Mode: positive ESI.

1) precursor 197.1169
{"peak_list": [[197.115, 100, "C11H17O3+ (precursor)"], [179.106, 57, "C11H15O2+ (loss of H2O)"], [135.116, 27, "C10H15+ (loss of CH2O3)"], [179.068, 16], [137.058, 14, "C8H9O2+ (loss of C3H8O)"], [151.074, 12], [161.095, 12, "C11H13O+ (loss of 2 H2O)"], [151.111, 10, "C10H15O+ (loss of CH2O2)"], [151.038, 9], [109.064, 9, "C7H9O+ (loss of C4H8O2)"], [169.063, 8], [137.095, 8, "C9H13O+ (loss of C2H4O2)"], [187.053, 5], [155.033, 5], [107.085, 5, "C8H11+ (loss of C3H6O3)"], [75.881, 5], [179.200, 5], [185.036, 5], [110.892, 5], [110.996, 5], [98.906, 5], [137.992, 5], [169.100, 5]]}
What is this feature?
[M+H]+ of C11H16O3; best candidate, uncertain: Loliolide, CC1(C)CC(O)CC2(C)OC(=O)C=C12. This scan alone may not settle the call. Estimated probability 0.62. Elutes at 15.8 min.
Candidates for C11H16O3 [M+H]+, with the chance of each: 0.62 Loliolide, CC1(C)CC(O)CC2(C)OC(=O)C=C12; 0.38 none of these

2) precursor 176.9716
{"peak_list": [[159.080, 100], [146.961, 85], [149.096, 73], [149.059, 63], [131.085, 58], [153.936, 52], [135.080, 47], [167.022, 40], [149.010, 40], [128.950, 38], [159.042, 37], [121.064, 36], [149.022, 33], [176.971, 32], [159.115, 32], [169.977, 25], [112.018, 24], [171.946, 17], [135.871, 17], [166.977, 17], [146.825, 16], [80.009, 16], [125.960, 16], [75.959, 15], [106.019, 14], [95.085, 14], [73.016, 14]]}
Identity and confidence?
Mass differences fit CH2O to 146.961. Elutes at 14.7 min.

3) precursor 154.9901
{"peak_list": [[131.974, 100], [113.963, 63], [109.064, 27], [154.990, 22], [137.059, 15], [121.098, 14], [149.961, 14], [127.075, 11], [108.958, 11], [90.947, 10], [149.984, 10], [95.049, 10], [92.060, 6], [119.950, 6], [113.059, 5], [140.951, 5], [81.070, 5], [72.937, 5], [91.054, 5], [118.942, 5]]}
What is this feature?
Likely inorganic or metal-containing ion. Estimated probability 0.80. Elutes at 14.8 min.

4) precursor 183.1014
{"peak_list": [[105.033, 100, "C7H5O+ (loss of C3H10O2)"], [183.101, 54, "C10H15O3+ (precursor)"], [155.974, 41], [177.956, 35], [137.059, 15, "C8H9O2+ (loss of C2H6O)"], [137.096, 14, "C9H13O+ (loss of CH2O2)"], [165.090, 14, "C10H13O2+ (loss of H2O)"], [123.080, 14, "C8H11O+ (loss of C2H4O2)"], [132.958, 10], [165.054, 10], [123.043, 9, "C7H7O2+ (loss of C3H8O)"], [139.075, 8, "C8H11O2+ (loss of C2H4O)"], [168.093, 7], [155.085, 7], [127.015, 5], [95.085, 5, "C7H11+ (loss of C3H4O3)"], [141.089, 5], [95.049, 4, "C6H7O+ (loss of C4H8O2)"], [89.015, 4], [82.059, 4], [124.000, 4]]}
Which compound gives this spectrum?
Likely formula C10H14O3 ([M+H]+, ion C10H15O3+). Estimated probability 0.78. Elutes at 15.8 min.

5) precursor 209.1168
{"peak_list": [[209.115, 100, "C12H17O3+ (precursor)"], [100.112, 43], [191.106, 25, "C12H15O2+ (loss of H2O)"], [139.085, 23], [149.096, 19, "C10H13O+ (loss of C2H4O2)"], [163.111, 18, "C11H15O+ (loss of CH2O2)"], [163.075, 16, "C10H11O2+ (loss of C2H6O)"], [191.069, 15], [135.080, 15, "C9H11O+ (loss of C3H6O2)"], [191.142, 13], [149.058, 12, "C9H9O2+ (loss of C3H8O)"], [127.085, 11], [135.116, 11, "C10H15+ (loss of C2H2O3)"], [107.084, 11, "C8H11+"], [177.053, 10], [181.085, 8, "C10H13O3+ (loss of C2H4)"], [149.132, 8], [181.063, 8], [83.085, 7, "C6H11+"], [167.069, 7], [151.111, 7, "C10H15O+ (loss of C2H2O2)"], [121.100, 7, "C9H13+ (loss of C3H4O3)"], [151.074, 7, "C9H11O2+ (loss of C3H6O)"], [181.120, 7], [153.053, 6, "C8H9O3+ (loss of C4H8)"], [137.058, 6, "C8H9O2+ (loss of C4H8O)"], [139.074, 6, "C8H11O2+ (loss of C4H6O)"], [153.090, 6, "C9H13O2+ (loss of C3H4O)"]]}
What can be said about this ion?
Best ion formula, uncertain: C12H17O3+. Estimated probability 0.81. Elutes at 15.0 min.

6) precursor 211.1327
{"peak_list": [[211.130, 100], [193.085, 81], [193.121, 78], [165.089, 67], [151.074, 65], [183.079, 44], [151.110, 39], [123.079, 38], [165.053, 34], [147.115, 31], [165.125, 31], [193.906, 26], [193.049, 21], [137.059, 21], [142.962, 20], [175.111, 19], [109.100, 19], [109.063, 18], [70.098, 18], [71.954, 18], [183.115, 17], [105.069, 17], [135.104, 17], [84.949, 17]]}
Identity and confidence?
Best ion formula, uncertain: C12H19O3+. Elutes at 15.1 min.

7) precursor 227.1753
{"peak_list": [[227.175, 100, "C12H23N2O2+ (precursor)"], [100.112, 60, "C6H14N+"], [209.164, 45, "C12H21N2O+ (loss of H2O)"]]}
Which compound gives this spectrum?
[M+H]+ of C12H22N2O2; best candidate, uncertain: 1,8-diazacyclotetradecane-2,7-dione, O=C1CCCCC(=O)NCCCCCCN1. Estimated probability 0.64. Elutes at 15.5 min.
Candidates for C12H22N2O2 [M+H]+, with the chance of each: 0.64 1,8-diazacyclotetradecane-2,7-dione, O=C1CCCCC(=O)NCCCCCCN1; 0.36 none of these

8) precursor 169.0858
{"peak_list": [[169.086, 100, "C9H13O3+ (precursor)"], [151.075, 25, "C9H11O2+ (loss of H2O)"], [111.044, 19, "C6H7O2+ (loss of C3H6O)"], [123.080, 18, "C8H11O+ (loss of CH2O2)"], [109.065, 14, "C7H9O+ (loss of C2H4O2)"], [125.060, 11, "C7H9O2+ (loss of C2H4O)"], [127.075, 10, "C7H11O2+ (loss of C2H2O)"], [141.054, 9, "C7H9O3+ (loss of C2H4)"], [95.085, 6, "C7H11+ (loss of C2H2O3)"], [141.091, 6, "C8H13O2+ (loss of CO)"], [127.039, 5, "C6H7O3+ (loss of C3H6)"], [141.070, 5], [109.028, 5, "C6H5O2+ (loss of C3H8O)"], [151.038, 4], [105.045, 4], [99.044, 4, "C5H7O2+ (loss of C4H6O)"], [137.061, 3], [144.175, 3], [66.038, 3], [114.928, 3], [65.005, 3], [70.005, 3], [152.069, 3], [92.111, 3]]}
Best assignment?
Likely formula C9H12O3 ([M+H]+, ion C9H13O3+). Estimated probability 0.80. Elutes at 15.2 min.
Candidates for C9H12O3 [M+H]+, with the chance of each: 0.11 3-methyl-2-(3-oxobutyl)-2H-furan-5-one, CC(=O)CCC1OC(=O)C=C1C; 0.04 3,5-dimethyl-5-(2-oxopropyl)furan-2-one, CC(=O)CC1(C)C=C(C)C(=O)O1; 0.03 8-oxaspiro[4.5]decane-7,9-dione, O=C1CC2(CCCC2)CC(=O)O1; 0.82 none of these

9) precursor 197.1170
{"peak_list": [[197.117, 100, "C11H17O3+ (precursor)"], [179.106, 57, "C11H15O2+ (loss of H2O)"], [135.116, 20, "C10H15+ (loss of CH2O3)"], [179.070, 16], [151.075, 12, "C9H11O2+ (loss of C2H6O)"], [151.039, 12], [151.111, 11, "C10H15O+ (loss of CH2O2)"], [133.101, 10, "C10H13+ (loss of CH2O2 + H2O)"], [161.095, 9, "C11H13O+ (loss of 2 H2O)"], [137.060, 7, "C8H9O2+ (loss of C3H8O)"], [137.096, 7, "C9H13O+ (loss of C2H4O2)"], [155.071, 7, "C8H11O3+ (loss of C3H6)"], [107.086, 6, "C8H11+ (loss of C3H6O3)"], [125.060, 5, "C7H9O2+ (loss of C4H8O)"], [109.065, 5, "C7H9O+ (loss of C4H8O2)"], [155.106, 5, "C9H15O2+ (loss of C2H2O)"], [165.055, 4], [153.055, 4], [169.134, 4], [169.087, 3], [169.101, 3], [141.091, 3, "C8H13O2+ (loss of C3H4O)"], [155.084, 3], [73.919, 3], [187.054, 3], [178.998, 3], [114.092, 2], [95.858, 2]]}
Which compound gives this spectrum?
Likely Loliolide, CC1(C)CC(O)CC2(C)OC(=O)C=C12 or a close isomer (C11H16O3, [M+H]+). Likely class: Benzofurans. Estimated probability 0.81. Elutes at 14.8 min.
Candidates for C11H16O3 [M+H]+, with the chance of each: 0.42 Loliolide, CC1(C)CC(O)CC2(C)OC(=O)C=C12; 0.58 none of these

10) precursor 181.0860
{"peak_list": [[181.086, 100, "C10H13O3+ (precursor)"], [135.080, 21, "C9H11O+ (loss of CH2O2)"], [163.075, 19, "C10H11O2+ (loss of H2O)"], [121.065, 12, "C8H9O+ (loss of C2H4O2)"], [163.112, 11], [139.076, 10, "C8H11O2+ (loss of C2H2O)"], [153.091, 10], [163.039, 8], [121.101, 7], [125.059, 5, "C7H9O2+ (loss of C3H4O)"], [111.080, 4, "C7H11O+ (loss of C3H2O2)"], [124.953, 4], [111.044, 4, "C6H7O2+ (loss of C4H6O)"], [51.052, 4], [87.077, 4], [55.071, 3]]}
What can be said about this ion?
Likely formula C10H12O3 ([M+H]+, ion C10H13O3+). Estimated probability 0.82. Elutes at 15.3 min.

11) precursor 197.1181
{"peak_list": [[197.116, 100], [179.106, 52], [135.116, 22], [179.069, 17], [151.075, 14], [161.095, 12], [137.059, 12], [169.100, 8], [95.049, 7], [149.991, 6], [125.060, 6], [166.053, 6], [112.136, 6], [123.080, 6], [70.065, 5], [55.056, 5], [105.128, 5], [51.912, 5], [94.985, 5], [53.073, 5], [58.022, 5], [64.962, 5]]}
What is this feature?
Mass differences fit H2O to 179.106. Low-mass fragments fit 151.075 C9H11O2+, 135.116 C10H15+, 123.080 C8H11O+, 95.049 C6H7O+. Elutes at 15.4 min.

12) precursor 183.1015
{"peak_list": [[105.033, 100, "C7H5O+ (loss of C3H10O2)"], [183.101, 94, "C10H15O3+ (precursor)"], [155.974, 69], [177.956, 50], [165.090, 32, "C10H13O2+ (loss of H2O)"], [123.080, 28, "C8H11O+ (loss of C2H4O2)"], [137.095, 20, "C9H13O+ (loss of CH2O2)"], [132.959, 19], [123.044, 18, "C7H7O2+ (loss of C3H8O)"], [139.074, 14, "C8H11O2+ (loss of C2H4O)"], [137.059, 14, "C8H9O2+ (loss of C2H6O)"], [178.990, 11], [99.043, 10, "C5H7O2+ (loss of C5H8O)"], [141.089, 10, "C8H13O2+ (loss of C2H2O)"], [159.945, 9], [165.054, 9], [95.048, 9, "C6H7O+ (loss of C4H8O2)"], [119.085, 9, "C9H11+ (loss of CH2O2 + H2O)"], [155.085, 8], [174.993, 7], [137.963, 7], [81.069, 6, "C6H9+"], [155.106, 5, "C9H15O2+ (loss of CO)"], [102.948, 5], [101.000, 5], [52.021, 4], [99.913, 4], [71.013, 4, "C3H3O2+"]]}
What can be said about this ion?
Likely formula C10H14O3 ([M+H]+, ion C10H15O3+). Estimated probability 0.79. Elutes at 15.1 min.

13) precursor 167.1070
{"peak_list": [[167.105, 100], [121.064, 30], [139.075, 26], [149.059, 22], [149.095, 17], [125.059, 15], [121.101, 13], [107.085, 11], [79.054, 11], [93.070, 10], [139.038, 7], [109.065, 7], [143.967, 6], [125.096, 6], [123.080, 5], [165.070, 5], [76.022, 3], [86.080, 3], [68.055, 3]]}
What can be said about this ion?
Mass differences fit C2H4 to 139.075, C3H6 to 125.059, CH2O2 to 121.101, C2H6O to 121.064. Low-mass fragments fit 149.095 C10H13O+, 139.075 C8H11O2+, 125.059 C7H9O2+, 123.080 C8H11O+, 121.101 C9H13+, 121.064 C8H9O+, 109.065 C7H9O+, 107.085 C8H11+, 93.070 C7H9+, 79.054 C6H7+. Elutes at 15.9 min.

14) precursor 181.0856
{"peak_list": [[181.084, 100, "C10H13O3+ (precursor)"], [135.080, 27, "C9H11O+ (loss of CH2O2)"], [163.074, 19, "C10H11O2+ (loss of H2O)"], [153.089, 10, "C9H13O2+ (loss of CO)"], [153.053, 10, "C8H9O3+ (loss of C2H4)"], [107.084, 9, "C8H11+ (loss of C2H2O3)"], [163.037, 9], [163.110, 9], [121.100, 8], [139.074, 8, "C8H11O2+ (loss of C2H2O)"], [121.064, 7, "C8H9O+ (loss of C2H4O2)"], [125.058, 7, "C7H9O2+ (loss of C3H4O)"], [138.985, 5], [123.043, 5, "C7H7O2+ (loss of C3H6O)"], [135.115, 4], [139.038, 3, "C7H7O3+ (loss of C3H6)"], [111.080, 3, "C7H11O+ (loss of C3H2O2)"], [99.043, 3, "C5H7O2+ (loss of C5H6O)"], [111.043, 3, "C6H7O2+ (loss of C4H6O)"], [70.970, 3], [120.975, 3], [83.117, 3], [77.088, 3], [165.011, 3]]}
Identity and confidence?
Composition C10H13O3+; not identified further. This scan alone may not settle the call. Estimated probability 0.94. Elutes at 15.9 min.

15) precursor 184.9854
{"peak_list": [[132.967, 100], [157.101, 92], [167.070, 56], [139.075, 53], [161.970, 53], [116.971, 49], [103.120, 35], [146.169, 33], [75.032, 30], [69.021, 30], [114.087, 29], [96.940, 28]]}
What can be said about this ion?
Likely inorganic or metal-containing ion. This scan alone may not settle the call. Estimated probability 0.78. Elutes at 15.6 min.

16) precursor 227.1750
{"peak_list": [[227.175, 100, "C12H23N2O2+ (precursor)"], [100.112, 58, "C6H14N+"], [209.164, 42, "C12H21N2O+ (loss of H2O)"]]}
Identity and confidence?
[M+H]+ of C12H22N2O2; best candidate, uncertain: 1,8-diazacyclotetradecane-2,7-dione, O=C1CCCCC(=O)NCCCCCCN1. Estimated probability 0.65. Elutes at 15.9 min.
Candidates for C12H22N2O2 [M+H]+, with the chance of each: 0.65 1,8-diazacyclotetradecane-2,7-dione, O=C1CCCCC(=O)NCCCCCCN1; 0.35 none of these

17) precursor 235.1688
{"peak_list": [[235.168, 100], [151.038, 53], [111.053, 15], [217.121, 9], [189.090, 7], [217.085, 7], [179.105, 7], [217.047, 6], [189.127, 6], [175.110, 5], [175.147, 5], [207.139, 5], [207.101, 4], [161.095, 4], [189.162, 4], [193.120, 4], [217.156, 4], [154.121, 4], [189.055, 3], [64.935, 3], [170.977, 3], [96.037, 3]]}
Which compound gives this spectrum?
Composition C15H23O2+; not identified further. This scan alone may not settle the call. Elutes at 15.9 min.

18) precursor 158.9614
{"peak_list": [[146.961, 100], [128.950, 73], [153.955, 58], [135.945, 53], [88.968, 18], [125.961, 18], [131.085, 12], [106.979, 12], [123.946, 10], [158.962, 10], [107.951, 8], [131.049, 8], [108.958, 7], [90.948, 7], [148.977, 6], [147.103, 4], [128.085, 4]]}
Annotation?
Likely inorganic or metal-containing ion. Estimated probability 0.80. Elutes at 15.4 min.

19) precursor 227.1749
{"peak_list": [[227.175, 100, "C12H23N2O2+ (precursor)"], [100.112, 62, "C6H14N+"], [209.164, 44, "C12H21N2O+ (loss of H2O)"]]}
What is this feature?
[M+H]+ of C12H22N2O2; best candidate, uncertain: 1,8-diazacyclotetradecane-2,7-dione, O=C1CCCCC(=O)NCCCCCCN1. Estimated probability 0.65. Elutes at 14.7 min.
Candidates for C12H22N2O2 [M+H]+, with the chance of each: 0.65 1,8-diazacyclotetradecane-2,7-dione, O=C1CCCCC(=O)NCCCCCCN1; 0.35 none of these

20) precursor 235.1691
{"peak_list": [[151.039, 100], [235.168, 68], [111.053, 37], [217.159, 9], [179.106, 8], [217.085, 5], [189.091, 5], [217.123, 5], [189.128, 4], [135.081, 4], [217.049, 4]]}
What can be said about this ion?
Best ion formula, uncertain: C15H23O2+. This scan alone may not settle the call. Elutes at 15.2 min.

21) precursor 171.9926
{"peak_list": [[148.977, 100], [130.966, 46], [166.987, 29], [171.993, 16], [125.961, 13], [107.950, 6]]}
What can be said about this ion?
Likely inorganic or metal-containing ion. Estimated probability 0.80. Elutes at 14.7 min.

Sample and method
Source given for the study: environmental samples
Acquired on: LTQ Orbitrap Elite
Material: sea spray aerosol on filter
Dataset: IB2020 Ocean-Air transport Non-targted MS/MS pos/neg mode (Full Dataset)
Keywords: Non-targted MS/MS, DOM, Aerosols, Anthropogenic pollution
